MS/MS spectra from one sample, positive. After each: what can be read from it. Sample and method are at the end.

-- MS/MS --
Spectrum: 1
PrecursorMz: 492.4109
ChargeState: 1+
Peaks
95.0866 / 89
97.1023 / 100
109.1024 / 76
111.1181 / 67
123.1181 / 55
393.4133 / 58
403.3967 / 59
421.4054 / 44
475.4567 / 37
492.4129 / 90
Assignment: Fragments with one fitting formula: 111.1181 C8H15+, 97.1023 C7H13+. Tentative formulas, best first: C30H54NO4+ (score 0.21, explains 88%). RT = 56.6 min

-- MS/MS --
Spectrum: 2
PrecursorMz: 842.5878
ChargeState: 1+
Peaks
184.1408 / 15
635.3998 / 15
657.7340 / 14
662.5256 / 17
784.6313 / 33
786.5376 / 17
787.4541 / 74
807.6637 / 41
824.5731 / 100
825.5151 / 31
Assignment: Precursor loses H2O to 824.5731, C6H12O6 to 662.5256. RT = 57.0 min

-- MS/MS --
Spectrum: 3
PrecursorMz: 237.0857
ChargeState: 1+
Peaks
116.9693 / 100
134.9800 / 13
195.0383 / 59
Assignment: Probably not a sample metabolite as such: calcium adduct ion, CaC8H21O3S+. RT = 57.1 min

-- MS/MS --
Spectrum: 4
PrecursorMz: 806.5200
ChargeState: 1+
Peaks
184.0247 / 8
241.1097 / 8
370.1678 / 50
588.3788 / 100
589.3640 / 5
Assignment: Ion C48H69N3NaO6+, likely [M+Na]+ of C48H69N3O6; structure open. Likely class: Benzene and substituted derivatives. A better scan would help confirm this. RT = 57.2 min.
Ranked candidates for C48H69N3O6 [M+Na]+: 0.30 Irganox 3114, CC(C)(C)c1cc(Cn2c(=O)n(Cc3cc(C(C)(C)C)c(O)c(C(C)(C)C)c3)c(=O)n(Cc3cc(C(C)(C)C)c(O)c(C(C)(C)C)c3)c2=O)cc(C(C)(C)C)c1O | 0.70 none of these

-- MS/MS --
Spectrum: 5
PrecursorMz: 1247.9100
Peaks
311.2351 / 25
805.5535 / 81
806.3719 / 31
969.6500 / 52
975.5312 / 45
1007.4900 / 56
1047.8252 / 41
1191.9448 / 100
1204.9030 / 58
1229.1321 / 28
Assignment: Precursor loses HNCO to 1204.9030. RT = 57.3 min

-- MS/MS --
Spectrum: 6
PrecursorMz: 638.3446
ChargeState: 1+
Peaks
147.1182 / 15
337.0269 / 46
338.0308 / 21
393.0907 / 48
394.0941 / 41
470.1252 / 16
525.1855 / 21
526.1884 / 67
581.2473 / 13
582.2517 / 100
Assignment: Tentative composition C33H54NO7P2+. Another ion of the same compound would help confirm this. Much of the strong signal is not assigned to this ion. RT = 57.5 min

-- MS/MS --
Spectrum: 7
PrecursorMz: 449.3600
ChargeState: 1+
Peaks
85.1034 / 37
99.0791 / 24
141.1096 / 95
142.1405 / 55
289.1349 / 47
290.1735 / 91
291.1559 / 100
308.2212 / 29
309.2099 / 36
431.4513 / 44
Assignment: Fragments with one fitting formula: 85.1034 C6H13+. RT = 57.6 min

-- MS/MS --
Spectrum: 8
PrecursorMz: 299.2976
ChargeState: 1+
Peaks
95.0867 / 13 C7H11+
97.1023 / 14 C7H13+
103.0766 / 34 C5H11O2+ (loss of C14H28)
117.0924 / 14 C6H13O2+ (loss of C13H26)
125.0975 / 10 C8H13O+ (loss of C11H26O)
135.1184 / 10 C10H15+ (loss of C9H24O2)
139.1132 / 10 C9H15O+ (loss of C10H24O)
201.1871 / 9 C12H25O2+ (loss of C7H14)
229.2186 / 9 C14H29O2+ (loss of C5H10)
299.2978 / 100 C19H39O2+ precursor
Assignment: Tentatively Methyl stearate, CCCCCCCCCCCCCCCCCC(=O)OC or a related isomer (C19H38O2, [M+H]+). Likely class: Fatty Acyls. RT = 57.7 min.
Ranked candidates for C19H38O2 [M+H]+: 0.29 Methyl stearate, CCCCCCCCCCCCCCCCCC(=O)OC | 0.03 FA 19:0, CCCCCCCCCCCCCCCCCCC(=O)O | 0.68 none of these

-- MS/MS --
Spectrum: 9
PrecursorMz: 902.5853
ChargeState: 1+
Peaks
486.3925 / 100
550.1550 / 20
559.3680 / 16
603.6299 / 67
609.3368 / 13
621.4463 / 58 C36H61O8+
844.6345 / 21
846.5200 / 21 C43H77NO13P+ (loss of C4H8)
884.8729 / 18
885.8365 / 34
Assignment: Tentative composition C47H85NO13P+. Another ion of the same compound would help confirm this. RT = 58.0 min

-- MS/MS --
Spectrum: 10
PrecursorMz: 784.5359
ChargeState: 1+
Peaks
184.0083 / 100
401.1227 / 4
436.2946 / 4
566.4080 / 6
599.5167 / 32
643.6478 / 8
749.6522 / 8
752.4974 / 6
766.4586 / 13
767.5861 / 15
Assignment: Tentative composition C48H70N3O6+. Another ion of the same compound would help confirm this. Much of the strong signal is not assigned to this ion. RT = 58.4 min

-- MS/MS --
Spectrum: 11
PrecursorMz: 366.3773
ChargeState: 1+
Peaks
95.0866 / 22 C7H11+
97.1023 / 25 C7H13+
100.1132 / 20 C6H14N+
109.1024 / 16 C8H13+
111.1181 / 19 C8H15+
114.0926 / 14 C6H12NO+
135.1182 / 14 C10H15+
149.1340 / 13 C11H17+
331.3394 / 17 C24H43+ (loss of H2O + NH3)
366.3771 / 100 C24H48NO+ precursor
Assignment: Probably FA 24:1 amide, C24H47NO, as [M+H]+. RT = 58.5 min

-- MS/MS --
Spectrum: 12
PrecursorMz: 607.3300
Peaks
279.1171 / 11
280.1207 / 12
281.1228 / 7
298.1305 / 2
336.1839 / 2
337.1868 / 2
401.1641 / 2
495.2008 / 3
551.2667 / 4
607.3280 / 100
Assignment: Precursor loses C4H8 to 551.2667. RT = 58.6 min

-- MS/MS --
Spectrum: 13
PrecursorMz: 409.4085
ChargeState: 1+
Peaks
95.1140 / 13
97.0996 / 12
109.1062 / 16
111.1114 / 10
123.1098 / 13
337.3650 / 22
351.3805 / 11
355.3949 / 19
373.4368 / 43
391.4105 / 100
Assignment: Tentative composition C27H53O2+. A better scan would help confirm this. Much of the strong signal is not assigned to this ion. RT = 58.6 min

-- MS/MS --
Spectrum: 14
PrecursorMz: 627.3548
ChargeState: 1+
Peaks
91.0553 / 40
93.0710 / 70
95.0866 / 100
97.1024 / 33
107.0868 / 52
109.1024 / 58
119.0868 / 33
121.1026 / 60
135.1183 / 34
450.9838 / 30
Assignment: Fragments with one fitting formula: 97.1024 C7H13+. Tentative formulas, best first: C36H51O9+ (score 0.08, explains 90%). RT = 59.0 min

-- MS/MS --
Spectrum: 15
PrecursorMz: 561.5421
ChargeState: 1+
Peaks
95.0866 / 26 C7H11+
109.1024 / 23 C8H13+
245.2291 / 37 C18H29+
263.2398 / 53 C18H31O+
280.2668 / 41 C18H34NO+
282.2823 / 34 C18H36NO+
432.4247 / 31 C29H54NO+ (loss of C7H15NO)
526.5044 / 54 C36H64NO+ (loss of H2O + NH3)
527.4878 / 84
544.5148 / 100 C36H66NO2+ (loss of NH3)
Assignment: Ion C36H69N2O2+, likely [M+H]+ of C36H68N2O2; structure open. RT = 59.1 min

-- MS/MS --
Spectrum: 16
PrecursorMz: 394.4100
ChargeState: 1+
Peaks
95.0866 / 13 C7H11+
97.1022 / 20 C7H13+
109.1023 / 11 C8H13+
111.1180 / 12 C8H15+
114.0925 / 12 C6H12NO+
121.1025 / 10 C9H13+
128.1084 / 9 C7H14NO+
135.1181 / 11 C10H15+
149.1340 / 9 C11H17+
394.4083 / 100 C26H52NO+ precursor
Assignment: Ion C26H52NO+, likely [M+H]+ of C26H51NO; structure open. Likely class: Fatty Acyls. RT = 59.3 min

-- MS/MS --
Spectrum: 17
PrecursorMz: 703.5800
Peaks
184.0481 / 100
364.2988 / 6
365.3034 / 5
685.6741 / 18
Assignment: Tentative formulas, best first: C39H80N2O6P+ (score 0.09, explains 72%). RT = 59.6 min

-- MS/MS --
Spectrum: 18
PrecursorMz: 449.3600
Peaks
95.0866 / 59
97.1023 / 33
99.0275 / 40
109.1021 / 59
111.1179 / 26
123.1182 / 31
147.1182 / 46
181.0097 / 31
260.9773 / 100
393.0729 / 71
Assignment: Fragments with one fitting formula: 111.1179 C8H15+, 97.1023 C7H13+. RT = 59.8 min

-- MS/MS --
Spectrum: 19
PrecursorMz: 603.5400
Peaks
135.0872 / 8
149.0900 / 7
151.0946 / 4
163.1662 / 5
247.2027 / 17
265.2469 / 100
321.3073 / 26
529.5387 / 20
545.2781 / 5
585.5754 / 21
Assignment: Tentative composition C39H71O4+. Much of the strong signal is not assigned to this ion. RT = 60.0 min

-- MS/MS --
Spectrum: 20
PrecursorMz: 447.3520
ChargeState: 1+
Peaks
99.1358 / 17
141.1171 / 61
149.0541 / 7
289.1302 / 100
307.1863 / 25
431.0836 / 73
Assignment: Tentative composition C28H47O4+. A better scan would help confirm this. Much of the strong signal is not assigned to this ion. RT = 60.1 min

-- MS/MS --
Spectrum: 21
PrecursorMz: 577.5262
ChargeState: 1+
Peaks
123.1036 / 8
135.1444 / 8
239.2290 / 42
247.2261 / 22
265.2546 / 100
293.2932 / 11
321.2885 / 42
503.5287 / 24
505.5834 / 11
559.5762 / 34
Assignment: Ion formula C37H69O4+; adduct and structure open. A better scan would help confirm this. RT = 60.2 min

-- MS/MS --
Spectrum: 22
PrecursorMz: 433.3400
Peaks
95.0866 / 33 C7H11+
97.1021 / 18 C7H13+
98.9853 / 27
109.1023 / 31 C8H13+
123.1182 / 20 C9H15+
147.1181 / 20 C11H15+
149.0249 / 100 C8H5O3+
244.9997 / 25
377.0960 / 21
415.3981 / 15
Assignment: Tentative composition C27H45O4+. RT = 60.6 min

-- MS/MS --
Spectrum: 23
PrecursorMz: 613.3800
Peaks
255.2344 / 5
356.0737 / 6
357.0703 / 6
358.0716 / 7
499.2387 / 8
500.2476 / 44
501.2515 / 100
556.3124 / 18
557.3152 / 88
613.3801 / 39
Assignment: Precursor loses C4H8 to 557.3152. Tentative formulas, best first: C36H53O8+ (score 0.16, explains 83%). RT = 60.6 min

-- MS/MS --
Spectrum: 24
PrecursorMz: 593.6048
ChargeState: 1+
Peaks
309.3301 / 15 C20H41N2+
310.3140 / 100 C20H40NO+
327.3406 / 14 C20H43N2O+
Assignment: Likely CCCCCCCCCCCCCCCCCC(=O)NCCNC(=O)CCCCCCCCCCCCCCCCC or a close isomer (C38H76N2O2, [M+H]+). Likely class: Fatty Acyls. RT = 60.7 min.
Ranked candidates for C38H76N2O2 [M+H]+: 0.75 CCCCCCCCCCCCCCCCCC(=O)NCCNC(=O)CCCCCCCCCCCCCCCCC | 0.25 none of these

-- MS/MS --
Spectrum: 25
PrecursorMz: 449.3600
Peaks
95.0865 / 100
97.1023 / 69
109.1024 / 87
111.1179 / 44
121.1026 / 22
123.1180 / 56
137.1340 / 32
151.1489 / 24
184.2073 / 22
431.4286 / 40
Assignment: Fragments with one fitting formula: 111.1179 C8H15+, 97.1023 C7H13+. Tentative formulas, best first: C23H49N2O6+ (score 0.10, explains 91%). RT = 60.8 min

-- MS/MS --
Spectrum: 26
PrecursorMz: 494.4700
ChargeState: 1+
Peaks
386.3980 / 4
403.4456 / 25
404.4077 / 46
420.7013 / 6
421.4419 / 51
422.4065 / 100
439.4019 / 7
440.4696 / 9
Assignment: Tentative formulas, best first: C30H60N3O2+ (score 0.09, explains 66%). RT = 60.9 min

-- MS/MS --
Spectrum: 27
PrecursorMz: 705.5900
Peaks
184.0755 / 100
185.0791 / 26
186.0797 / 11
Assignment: Tentative formulas, best first: C39H82N2O6P+ (score 0.09, explains 100%). RT = 61.2 min

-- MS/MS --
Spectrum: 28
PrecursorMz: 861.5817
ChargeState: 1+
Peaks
184.0752 / 75 C5H15NO4P+
198.9941 / 62 C6H4N2O4P+
314.3085 / 23 C19H40NO2+
315.3118 / 35 C23H39+
331.0896 / 47
387.1528 / 100
637.1946 / 21
693.2579 / 52
749.3204 / 46
805.3826 / 8
Assignment: Tentatively the lipid PC 40:9;O (C48H78NO9P, [M+NH4]+). RT = 61.5 min

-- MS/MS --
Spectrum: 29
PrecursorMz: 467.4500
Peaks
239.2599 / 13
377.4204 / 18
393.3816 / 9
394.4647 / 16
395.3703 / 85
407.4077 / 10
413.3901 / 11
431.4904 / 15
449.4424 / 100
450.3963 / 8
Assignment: Tentative composition C30H59O3+. RT = 61.5 min

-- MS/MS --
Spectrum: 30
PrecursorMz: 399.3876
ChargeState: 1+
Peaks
97.1021 / 43 C7H13+
109.1029 / 57 C8H13+
121.1030 / 33 C9H13+
123.1185 / 42 C9H15+
133.1029 / 37 C10H13+
147.1185 / 45 C11H15+
161.1342 / 36 C12H17+
175.1501 / 40 C13H19+
274.7230 / 27
343.0905 / 100
Assignment: Tentative composition C25H51O3+. Another ion of the same compound would help confirm this. RT = 61.6 min

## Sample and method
Organism: Mus musculus
Acquired on: LTQ Orbitrap Velos
Preparation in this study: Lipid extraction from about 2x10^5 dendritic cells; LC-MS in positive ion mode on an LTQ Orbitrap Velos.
Sample: time: 4 h; method: lipidomics, positive mode, LTQ Orbitrap Velos; material: dendritic cells; treatment: West Nile virus wild type (WNV-NY)
Dataset: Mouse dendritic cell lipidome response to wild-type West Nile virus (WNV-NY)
